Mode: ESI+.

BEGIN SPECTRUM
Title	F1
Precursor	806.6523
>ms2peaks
702.6004,1000
343.2553,142
681.6403,100 (C43H85O5+)
702.6547,92
771.4441,43
746.4946,21
END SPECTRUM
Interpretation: Tentatively the lipid HexCer 40:1;O2 (C46H89NO8, [M+Na]+). Another ion of the same compound would help confirm this. tR 9.3 min.

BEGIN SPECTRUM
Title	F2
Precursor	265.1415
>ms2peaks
149.0229,1000 (C8H5O3+)
265.1446,148 (C15H21O4+ (precursor))
205.0853,105 (C12H13O3+ (C3H8O lost))
121.0285,45 (C7H5O2+)
END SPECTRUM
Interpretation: [M+H]+ of C15H20O4; a weak lead is CCCCOC(=O)c1ccccc1C(=O)OCCC or something close to it. tR 8.5 min.
Possible structures for C15H20O4 [M+H]+ (probability): 26% CCCCOC(=O)c1ccccc1C(=O)OCCC | 74% other

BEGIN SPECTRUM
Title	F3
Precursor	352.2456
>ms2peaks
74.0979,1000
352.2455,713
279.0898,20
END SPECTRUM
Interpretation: Tentative composition C20H34NO4+. A better scan would help confirm this. tR 8.2 min.

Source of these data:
Source: Mus musculus
Sample metadata: run type: standard; strain: C57BL/6; material: lipid standards
Data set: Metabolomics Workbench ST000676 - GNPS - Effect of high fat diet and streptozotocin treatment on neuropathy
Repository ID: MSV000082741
